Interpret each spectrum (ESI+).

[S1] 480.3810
{[60.0810] 12 = C3H10N+; [71.0729] 3; [86.0963] 27 = C5H12N+; [98.9841] 3; [104.1069] 100 = C5H14NO+; [124.9998] 24 = C2H6O4P+; [184.0733] 22 = C5H15NO4P+; [480.3805] 24 = C25H55NO5P+ precursor}
Annotation: [M+H]+ of C25H54NO5P; a weak lead is 2-hydroxyicosyl 2-(trimethylazaniumyl)ethyl phosphate, CCCCCCCCCCCCCCCCCCC(O)COP(=O)([O-])OCC[N+](C)(C)C or something close to it. RT = 8.2 min.
Possible structures (probability): 2-hydroxyicosyl 2-(trimethylazaniumyl)ethyl phosphate, CCCCCCCCCCCCCCCCCCC(O)COP(=O)([O-])OCC[N+](C)(C)C as [M+H]+, p=0.38; CCCCCCCCCCCCCCCCOCC(CP(=O)(O)OCC[N+](C)(C)C)OC as [M+H]+, p=0.06; CCCCCCCCCCCCCCCCCC(CO)COP(=O)(O)OCC[N+](C)(C)C as [M+H]+, p=0.05; CC(C)CCCCCCCCCCCCCCC(CO)COP(=O)(O)OCC[N+](C)(C)C as [M+H]+, p=0.03; CCCCCCCCCCCCCCCCCC(COP(=O)([O-])OCC[N+](C)(C)C)OC as [M+H]+ (in silico), p=0.03; none of these, p=0.45

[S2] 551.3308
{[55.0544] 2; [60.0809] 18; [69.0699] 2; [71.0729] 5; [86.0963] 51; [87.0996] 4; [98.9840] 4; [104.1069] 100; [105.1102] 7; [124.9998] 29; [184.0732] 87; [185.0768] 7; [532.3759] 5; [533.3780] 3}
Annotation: Low-mass fragments fit 104.1069 C5H14NO+, 86.0963 C5H12N+, 60.0809 C3H10N+. Often a marker: 104.1069 (choline); isomers are possible. RT = 8.3 min

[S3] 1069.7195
{[55.0545] 4 = C4H7+; [57.0336] 3; [57.0701] 23 = C4H9+; [69.0697] 5 = C5H9+; [71.0730] 8; [71.0855] 13 = C5H11+; [81.0696] 3; [83.0855] 5 = C6H11+; [85.1011] 9 = C6H13+; [86.0963] 49 = C5H12N+; [95.0853] 8 = C7H11+; [97.1006] 3; [104.1068] 5 = C5H14NO+; [109.1008] 5 = C8H13+; [146.9816] 58 = C2H5NaO4P+; [184.0740] 4; [194.7699] 3; [212.8261] 3; [214.0691] 4; [243.2297] 3; [341.3039] 22 = C21H41O3+; [487.2783] 23; [546.3524] 100; [623.7200] 4; [980.4484] 4}
Annotation: The ion is C52H108N2NaO14P2+. RT = 8.1 min

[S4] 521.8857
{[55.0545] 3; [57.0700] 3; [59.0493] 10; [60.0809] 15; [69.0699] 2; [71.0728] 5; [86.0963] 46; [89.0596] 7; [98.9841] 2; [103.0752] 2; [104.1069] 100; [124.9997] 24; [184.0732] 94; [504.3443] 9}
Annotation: Low-mass fragments fit 104.1069 C5H14NO+, 89.0596 C4H9O2+, 86.0963 C5H12N+, 60.0809 C3H10N+, 59.0493 C3H7O+. Often a marker: 104.1069 (choline); isomers are possible. RT = 7.8 min

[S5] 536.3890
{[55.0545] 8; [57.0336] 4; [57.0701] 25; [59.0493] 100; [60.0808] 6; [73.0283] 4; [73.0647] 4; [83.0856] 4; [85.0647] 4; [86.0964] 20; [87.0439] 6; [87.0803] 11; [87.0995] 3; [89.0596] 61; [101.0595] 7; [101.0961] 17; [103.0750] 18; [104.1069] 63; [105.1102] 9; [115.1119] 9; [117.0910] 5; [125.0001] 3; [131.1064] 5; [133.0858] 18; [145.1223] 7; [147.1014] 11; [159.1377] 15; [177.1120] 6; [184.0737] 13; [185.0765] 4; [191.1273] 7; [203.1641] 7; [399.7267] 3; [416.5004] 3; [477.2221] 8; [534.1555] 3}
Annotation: Low-mass fragments fit 159.1377 C9H19O2+, 147.1014 C7H15O3+, 145.1223 C8H17O2+, 133.0858 C6H13O3+, 115.1119 C7H15O+, 104.1069 C5H14NO+, 103.0750 C5H11O2+, 101.0961 C6H13O+, 101.0595 C5H9O2+, 89.0596 C4H9O2+, 87.0803 C5H11O+, 87.0439 C4H7O2+, 86.0964 C5H12N+, 60.0808 C3H10N+, 59.0493 C3H7O+, 57.0701 C4H9+, 55.0545 C4H7+. Often a marker: 133.0858 (polyethylene glycol unit), 104.1069 (choline), 89.0596 (polyethylene glycol unit); isomers are possible. RT = 7.6 min

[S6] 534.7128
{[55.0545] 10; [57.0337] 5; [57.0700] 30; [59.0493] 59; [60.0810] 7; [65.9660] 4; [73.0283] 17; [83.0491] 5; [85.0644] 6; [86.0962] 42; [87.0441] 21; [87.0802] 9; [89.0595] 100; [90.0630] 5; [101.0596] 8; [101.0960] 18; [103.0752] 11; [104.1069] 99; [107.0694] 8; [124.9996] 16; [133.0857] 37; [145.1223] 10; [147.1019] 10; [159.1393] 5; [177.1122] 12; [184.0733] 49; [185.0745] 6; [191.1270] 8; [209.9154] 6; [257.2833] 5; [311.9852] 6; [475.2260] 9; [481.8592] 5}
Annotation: Low-mass fragments fit 147.1019 C7H15O3+, 145.1223 C8H17O2+, 133.0857 C6H13O3+, 104.1069 C5H14NO+, 103.0752 C5H11O2+, 101.0960 C6H13O+, 101.0596 C5H9O2+, 89.0595 C4H9O2+, 87.0802 C5H11O+, 87.0441 C4H7O2+, 86.0962 C5H12N+, 85.0644 C5H9O+, 73.0283 C3H5O2+, 60.0810 C3H10N+, 59.0493 C3H7O+, 57.0700 C4H9+, 57.0337 C3H5O+, 55.0545 C4H7+. Often a marker: 133.0857 (polyethylene glycol unit), 104.1069 (choline), 89.0595 (polyethylene glycol unit); isomers are possible. RT = 7.6 min

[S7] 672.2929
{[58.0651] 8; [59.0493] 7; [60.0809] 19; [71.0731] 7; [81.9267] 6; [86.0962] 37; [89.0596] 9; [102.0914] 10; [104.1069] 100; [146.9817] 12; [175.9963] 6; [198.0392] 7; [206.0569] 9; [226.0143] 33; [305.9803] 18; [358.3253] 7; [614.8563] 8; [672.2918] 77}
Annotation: Low-mass fragments fit 104.1069 C5H14NO+, 102.0914 C5H12NO+, 89.0596 C4H9O2+, 86.0962 C5H12N+, 60.0809 C3H10N+, 59.0493 C3H7O+, 58.0651 C3H8N+. Often a marker: 104.1069 (choline), 86.0962 (leucine or isoleucine immonium); isomers are possible. RT = 8.3 min

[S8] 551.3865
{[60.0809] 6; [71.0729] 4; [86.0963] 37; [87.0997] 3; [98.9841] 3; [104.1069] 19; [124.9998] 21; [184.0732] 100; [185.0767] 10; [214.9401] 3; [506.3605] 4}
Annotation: Low-mass fragments fit 104.1069 C5H14NO+, 86.0963 C5H12N+, 60.0809 C3H10N+. Often a marker: 104.1069 (choline); isomers are possible. RT = 8.2 min

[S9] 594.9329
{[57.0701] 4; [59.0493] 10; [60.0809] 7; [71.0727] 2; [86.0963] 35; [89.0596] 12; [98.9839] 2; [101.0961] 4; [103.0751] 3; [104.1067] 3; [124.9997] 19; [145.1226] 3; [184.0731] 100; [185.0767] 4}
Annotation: Low-mass fragments fit 89.0596 C4H9O2+, 86.0963 C5H12N+, 60.0809 C3H10N+, 59.0493 C3H7O+. RT = 7.9 min

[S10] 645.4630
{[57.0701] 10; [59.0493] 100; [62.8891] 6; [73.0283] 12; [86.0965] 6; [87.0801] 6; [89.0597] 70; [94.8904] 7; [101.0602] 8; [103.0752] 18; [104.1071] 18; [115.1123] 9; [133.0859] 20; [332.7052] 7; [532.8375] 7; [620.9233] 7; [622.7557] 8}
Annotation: Low-mass fragments fit 133.0859 C6H13O3+, 104.1071 C5H14NO+, 103.0752 C5H11O2+, 89.0597 C4H9O2+, 87.0801 C5H11O+, 86.0965 C5H12N+, 73.0283 C3H5O2+, 59.0493 C3H7O+, 57.0701 C4H9+. Often a marker: 133.0859 (polyethylene glycol unit), 104.1071 (choline), 89.0597 (polyethylene glycol unit); isomers are possible. RT = 8.1 min

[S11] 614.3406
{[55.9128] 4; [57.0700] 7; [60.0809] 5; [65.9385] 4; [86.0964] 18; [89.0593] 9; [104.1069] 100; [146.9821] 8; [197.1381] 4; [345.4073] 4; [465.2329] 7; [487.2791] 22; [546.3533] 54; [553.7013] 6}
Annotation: Low-mass fragments fit 104.1069 C5H14NO+, 89.0593 C4H9O2+, 86.0964 C5H12N+, 57.0700 C4H9+. Often a marker: 104.1069 (choline), 86.0964 (leucine or isoleucine immonium); isomers are possible. RT = 8.2 min

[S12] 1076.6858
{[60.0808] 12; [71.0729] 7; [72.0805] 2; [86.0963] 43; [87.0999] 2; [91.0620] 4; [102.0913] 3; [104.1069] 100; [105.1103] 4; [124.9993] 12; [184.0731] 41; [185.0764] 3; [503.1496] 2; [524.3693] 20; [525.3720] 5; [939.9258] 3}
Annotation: Low-mass fragments fit 104.1069 C5H14NO+, 86.0963 C5H12N+, 60.0808 C3H10N+. Often a marker: 104.1069 (choline); isomers are possible. RT = 8.2 min

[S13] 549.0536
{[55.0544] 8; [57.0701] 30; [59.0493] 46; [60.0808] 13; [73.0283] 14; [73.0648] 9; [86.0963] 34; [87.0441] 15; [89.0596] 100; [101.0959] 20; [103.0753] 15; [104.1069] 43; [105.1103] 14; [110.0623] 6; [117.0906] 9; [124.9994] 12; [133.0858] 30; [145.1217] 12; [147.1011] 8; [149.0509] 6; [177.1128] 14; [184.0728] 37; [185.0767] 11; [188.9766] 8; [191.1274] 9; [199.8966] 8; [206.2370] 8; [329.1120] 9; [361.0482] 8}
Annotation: Low-mass fragments fit 147.1011 C7H15O3+, 145.1217 C8H17O2+, 133.0858 C6H13O3+, 117.0906 C6H13O2+, 104.1069 C5H14NO+, 103.0753 C5H11O2+, 101.0959 C6H13O+, 89.0596 C4H9O2+, 87.0441 C4H7O2+, 86.0963 C5H12N+, 73.0648 C4H9O+, 73.0283 C3H5O2+, 60.0808 C3H10N+, 59.0493 C3H7O+, 57.0701 C4H9+, 55.0544 C4H7+. Often a marker: 133.0858 (polyethylene glycol unit), 104.1069 (choline), 89.0596 (polyethylene glycol unit); isomers are possible. RT = 7.6 min

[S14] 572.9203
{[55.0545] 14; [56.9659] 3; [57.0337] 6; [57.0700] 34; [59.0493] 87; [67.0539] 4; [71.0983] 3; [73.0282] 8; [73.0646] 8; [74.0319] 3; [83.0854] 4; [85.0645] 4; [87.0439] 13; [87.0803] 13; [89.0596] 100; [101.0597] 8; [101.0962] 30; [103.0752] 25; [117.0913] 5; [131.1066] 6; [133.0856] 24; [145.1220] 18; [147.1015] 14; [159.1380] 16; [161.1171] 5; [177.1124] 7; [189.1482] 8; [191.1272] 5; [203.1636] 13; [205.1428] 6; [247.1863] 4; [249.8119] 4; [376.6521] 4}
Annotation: Low-mass fragments fit 161.1171 C8H17O3+, 159.1380 C9H19O2+, 147.1015 C7H15O3+, 145.1220 C8H17O2+, 133.0856 C6H13O3+, 131.1066 C7H15O2+, 117.0913 C6H13O2+, 103.0752 C5H11O2+, 101.0962 C6H13O+, 101.0597 C5H9O2+, 89.0596 C4H9O2+, 87.0803 C5H11O+, 87.0439 C4H7O2+, 73.0646 C4H9O+, 73.0282 C3H5O2+, 59.0493 C3H7O+, 57.0700 C4H9+, 57.0337 C3H5O+, 55.0545 C4H7+. Often a marker: 133.0856 (polyethylene glycol unit), 89.0596 (polyethylene glycol unit); isomers are possible. RT = 7.9 min

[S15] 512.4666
{[57.0701] 5 = C4H9+; [60.0810] 11 = C3H10N+; [72.0808] 13 = C4H10N+; [85.0283] 100 = C4H5O2+; [234.1386] 3; [512.4654] 52 = C31H62NO4+ precursor}
Annotation: The ion is C31H62NO4+. A better scan would help confirm this. RT = 8.3 min

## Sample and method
Source: Mus musculus
MS platform: Q Exactive
Extract: 70% methanol
Material: blood serum
Project: BAAT knockout mouse metabolome
Tags: Mouse, bile acid, BAAT
Accession: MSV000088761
